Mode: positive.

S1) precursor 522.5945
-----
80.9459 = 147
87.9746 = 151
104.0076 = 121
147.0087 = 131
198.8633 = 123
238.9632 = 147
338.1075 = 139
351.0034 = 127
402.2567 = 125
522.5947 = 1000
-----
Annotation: Ion formula probably C36H76N+. This scan alone may not settle the call. Much of the strong signal is not assigned to this ion. tR 10.7 min.

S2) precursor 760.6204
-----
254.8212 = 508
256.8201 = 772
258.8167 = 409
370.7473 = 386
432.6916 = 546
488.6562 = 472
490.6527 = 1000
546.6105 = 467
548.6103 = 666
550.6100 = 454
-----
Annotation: Ion formula probably C43H87NO7P+. Much of the strong signal is not assigned to this ion. tR 10.7 min.

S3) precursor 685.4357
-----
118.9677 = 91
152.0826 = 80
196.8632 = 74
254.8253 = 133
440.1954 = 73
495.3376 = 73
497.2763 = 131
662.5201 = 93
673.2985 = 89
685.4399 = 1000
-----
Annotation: Composition C42H63NaO4P+; not identified further. Another ion of the same compound would help confirm this. tR 11.1 min.

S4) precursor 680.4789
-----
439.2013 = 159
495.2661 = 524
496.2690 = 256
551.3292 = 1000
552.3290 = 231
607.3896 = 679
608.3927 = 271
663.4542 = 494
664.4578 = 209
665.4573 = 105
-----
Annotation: [M+NH4]+ of C42H63O4P, probably Tris(2,4-di-tert-butylphenyl)phosphate, CC(C)(C)c1ccc(OP(=O)(Oc2ccc(C(C)(C)C)cc2C(C)(C)C)Oc2ccc(C(C)(C)C)cc2C(C)(C)C)c(C(C)(C)C)c1. Class: Organic phosphoric acids and derivatives. tR 11.1 min.
Candidates for C42H63O4P [M+NH4]+, with the chance of each: Tris(2,4-di-tert-butylphenyl)phosphate, CC(C)(C)c1ccc(OP(=O)(Oc2ccc(C(C)(C)C)cc2C(C)(C)C)Oc2ccc(C(C)(C)C)cc2C(C)(C)C)c(C(C)(C)C)c1 0.81 | none of these 0.19
Peak assignments: m/z 663.4542 C42H64O4P+ (NH3 lost) | m/z 607.3896 C38H56O4P+ (C4H11N lost) | m/z 551.3292 C34H48O4P+ | m/z 495.2661 C30H40O4P+ | m/z 439.2013 C26H32O4P+

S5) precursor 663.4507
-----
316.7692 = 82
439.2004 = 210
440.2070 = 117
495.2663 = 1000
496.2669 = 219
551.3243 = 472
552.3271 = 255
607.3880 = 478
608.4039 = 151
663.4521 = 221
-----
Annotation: Ion formula probably C42H64O4P+. Class: Organic phosphoric acids and derivatives. tR 11.1 min.
Candidates for C42H63O4P [M+H]+, with the chance of each: Tris(2,4-di-tert-butylphenyl)phosphate, CC(C)(C)c1ccc(OP(=O)(Oc2ccc(C(C)(C)C)cc2C(C)(C)C)Oc2ccc(C(C)(C)C)cc2C(C)(C)C)c(C(C)(C)C)c1 0.18 | none of these 0.82
Peak assignments: m/z 663.4521 C42H64O4P+ (precursor) | m/z 607.3880 C38H56O4P+ (C4H8 lost) | m/z 495.2663 C30H40O4P+

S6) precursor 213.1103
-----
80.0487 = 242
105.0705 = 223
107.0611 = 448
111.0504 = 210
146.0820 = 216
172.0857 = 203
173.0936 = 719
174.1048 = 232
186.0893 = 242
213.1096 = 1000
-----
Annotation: The ion at 107.0611 would be the monomer if this is a proton-bound dimer. Low-mass fragments fit 146.0820 C6H12NO3+, 80.0487 C5H6N+. No formula scored well. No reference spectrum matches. tR 11.3 min.

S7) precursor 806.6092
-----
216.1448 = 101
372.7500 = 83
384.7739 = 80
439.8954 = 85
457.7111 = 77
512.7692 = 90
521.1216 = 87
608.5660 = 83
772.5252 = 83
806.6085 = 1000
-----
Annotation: Ion formula probably C45H85NNaO9+. Another ion of the same compound would help confirm this. tR 11.3 min.

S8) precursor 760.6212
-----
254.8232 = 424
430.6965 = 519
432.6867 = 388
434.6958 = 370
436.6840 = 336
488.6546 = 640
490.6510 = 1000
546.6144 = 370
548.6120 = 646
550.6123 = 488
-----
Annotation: Ion formula probably C43H87NO7P+. Much of the strong signal is not assigned to this ion. tR 11.8 min.

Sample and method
Source given for the study: Porites
Acquired on: maXis
Run details: method: maXis QTOF
Study: Coral Interface Metabolomics
Repository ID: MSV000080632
